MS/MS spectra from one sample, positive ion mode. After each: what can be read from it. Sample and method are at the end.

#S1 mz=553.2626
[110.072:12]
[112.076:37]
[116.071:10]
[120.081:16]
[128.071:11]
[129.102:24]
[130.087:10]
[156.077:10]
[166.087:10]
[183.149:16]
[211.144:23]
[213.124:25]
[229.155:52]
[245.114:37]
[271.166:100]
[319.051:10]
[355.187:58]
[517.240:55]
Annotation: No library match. Formula candidates: C24H37N6O9+ (97% of fragment height). Fragments with one fitting formula: 166.087 C9H12NO2+, 156.077 C6H10N3O2+, 130.087 C6H12NO2+, 128.071 C6H10NO2+, 116.071 C5H10NO2+, 112.076 C6H10NO+, 110.072 C5H8N3+. Retention time: 2.5 min.

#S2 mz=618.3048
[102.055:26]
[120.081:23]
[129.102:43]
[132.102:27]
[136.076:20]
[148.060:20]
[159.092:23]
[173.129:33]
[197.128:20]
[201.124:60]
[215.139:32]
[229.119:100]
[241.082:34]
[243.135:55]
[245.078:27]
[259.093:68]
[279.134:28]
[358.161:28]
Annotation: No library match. No formula scored well. Fragments with one fitting formula: 173.129 C8H17N2O2+, 159.092 C10H11N2+, 148.060 C5H10NO4+, 136.076 C8H10NO+, 132.102 C6H14NO2+, 102.055 C4H8NO2+. Commonly read as 159.092 (tryptophan immonium), 136.076 (tyrosine immonium), though other structures fit. Retention time: 2.5 min.

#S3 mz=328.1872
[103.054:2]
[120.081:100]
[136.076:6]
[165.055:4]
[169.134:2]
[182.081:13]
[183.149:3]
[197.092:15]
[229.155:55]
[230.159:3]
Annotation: C15H26N3O5+; most likely C15H25N3O5 as [M+H]+. No structure assigned. Class: Polypeptides. A better scan would help confirm this. Retention time: 2.5 min.
Fragment ions: 136.076: C8H10NO+ (C7H16N2O4 lost); 182.081: C9H12NO3+ (C6H14N2O2 lost); 197.092: C9H13N2O3+ (C6H13NO2 lost); 229.155: C11H21N2O3+ (C4H5NO2 lost)
Ranked candidates for C15H25N3O5 [M+H]+: CCC(C)C(NC(=O)C1CCCN1C(=O)CNC(C)=O)C(=O)O (in silico) 0.11; none of these 0.89

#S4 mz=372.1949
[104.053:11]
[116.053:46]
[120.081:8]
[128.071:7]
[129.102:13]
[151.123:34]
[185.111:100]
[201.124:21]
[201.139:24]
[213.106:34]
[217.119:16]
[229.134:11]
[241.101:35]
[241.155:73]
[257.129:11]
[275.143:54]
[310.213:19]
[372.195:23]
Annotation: C17H30N3O4S+; most likely C17H29N3O4S as [M+H]+. No structure assigned. A better scan would help confirm this. Retention time: 2.6 min.
Fragment ions: 104.053: C4H10NS+; 116.053: C5H10NS+; 128.071: C6H10NO2+; 151.123: C9H15N2+; 185.111: C9H17N2S+ (C8H13NO4 lost); 201.124: C9H17N2O3+ (C8H13NOS lost); 201.139: C13H17N2+ (C4H13NO4S lost); 213.106: C10H17N2OS+ (C7H13NO3 lost); 217.119: C9H17N2O4+ (C8H13NS lost); 229.134: C14H17N2O+ (C3H13NO3S lost); 241.101: C11H17N2O2S+ (C6H13NO2 lost); 241.155: C12H21N2O3+ (C5H9NOS lost); 257.129: C15H17N2O2+ (C2H13NO2S lost); 275.143: C12H23N2O3S+ (C5H7NO lost); 310.213: C16H28N3O3+ (CH2OS lost); 372.195: C17H30N3O4S+ (precursor)

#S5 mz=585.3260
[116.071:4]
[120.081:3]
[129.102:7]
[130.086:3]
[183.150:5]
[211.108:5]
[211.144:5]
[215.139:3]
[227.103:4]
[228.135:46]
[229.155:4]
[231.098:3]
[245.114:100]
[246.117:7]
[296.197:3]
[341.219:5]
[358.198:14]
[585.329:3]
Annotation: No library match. No formula scored well. Retention time: 2.6 min.

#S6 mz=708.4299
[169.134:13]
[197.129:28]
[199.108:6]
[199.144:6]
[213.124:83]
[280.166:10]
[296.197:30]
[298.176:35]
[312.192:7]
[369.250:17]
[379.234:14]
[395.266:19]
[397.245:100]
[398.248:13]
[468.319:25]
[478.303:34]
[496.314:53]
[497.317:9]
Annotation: Likely CC(C)C(NC(=O)C(NC(=O)C1CCCN1C(=O)C(N)C(C)O)C(C)C)C(=O)NC(C(=O)N1CCCC1C(=O)N1CCCC1C(=O)O)C(C)C or a close isomer (C34H57N7O9, [M+H]+). Class: Polypeptides. Retention time: 2.6 min.
Fragment ions: 169.134: C9H17N2O+; 197.129: C10H17N2O2+; 199.108: C9H15N2O3+; 199.144: C10H19N2O2+; 213.124: C10H17N2O3+; 280.166: C14H22N3O3+; 296.197: C15H26N3O3+; 298.176: C14H24N3O4+; 312.192: C15H26N3O4+; 369.250: C18H33N4O4+; 379.234: C19H31N4O4+; 395.266: C20H35N4O4+; 397.245: C19H33N4O5+; 496.314: C24H42N5O6+
Ranked candidates for C34H57N7O9 [M+H]+: CC(C)C(NC(=O)C(NC(=O)C1CCCN1C(=O)C(N)C(C)O)C(C)C)C(=O)NC(C(=O)N1CCCC1C(=O)N1CCCC1C(=O)O)C(C)C 0.80; none of these 0.20

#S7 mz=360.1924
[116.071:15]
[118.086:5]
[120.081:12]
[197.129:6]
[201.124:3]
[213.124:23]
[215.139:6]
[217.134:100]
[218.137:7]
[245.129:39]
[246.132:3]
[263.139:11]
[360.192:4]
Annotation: Tentatively Pro-Phe-Pro, O=C(NC(Cc1ccccc1)C(=O)N1CCCC1C(=O)O)C1CCCN1 or a related isomer (C19H25N3O4, [M+H]+). Class: Polypeptides. Retention time: 2.7 min.
Fragment ions: 116.071: C5H10NO2+; 118.086: C5H12NO2+; 197.129: C10H17N2O2+ (C9H9NO2 lost); 213.124: C10H17N2O3+ (C9H9NO lost); 215.139: C10H19N2O3+ (C9H7NO lost); 217.134: C13H17N2O+ (C6H9NO3 lost); 245.129: C14H17N2O2+ (C5H9NO2 lost); 263.139: C14H19N2O3+ (C5H7NO lost); 360.192: C19H26N3O4+ (precursor)
Ranked candidates for C19H25N3O4 [M+H]+: Pro-Phe-Pro, O=C(NC(Cc1ccccc1)C(=O)N1CCCC1C(=O)O)C1CCCN1 0.28; Phe-Pro-Pro, NC(Cc1ccccc1)C(=O)N1CCCC1C(=O)N1CCCC1C(=O)O 0.22; none of these 0.50

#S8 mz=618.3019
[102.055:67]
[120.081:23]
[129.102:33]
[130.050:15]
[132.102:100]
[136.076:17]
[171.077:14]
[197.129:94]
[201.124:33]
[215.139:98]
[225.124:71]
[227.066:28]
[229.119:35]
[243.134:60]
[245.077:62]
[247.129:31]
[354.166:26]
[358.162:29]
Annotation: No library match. Formula candidates: C31H44N3O10+ (100% of fragment height). Fragments with one fitting formula: 171.077 C7H11N2O3+, 136.076 C8H10NO+, 132.102 C6H14NO2+, 130.050 C5H8NO3+, 102.055 C4H8NO2+. Commonly read as 136.076 (tyrosine immonium), though other structures fit. Retention time: 2.7 min.

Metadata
Sample origin: Bacillus sp. BK100
Mass spectrometer: Q Exactive
Material: culture supernatant
Strain: Bacillus sp. BK100
Method: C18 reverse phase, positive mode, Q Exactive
Medium: R2A
Extract: methanol-water (1:1)
Title: Populus trees 153 microbial isolates
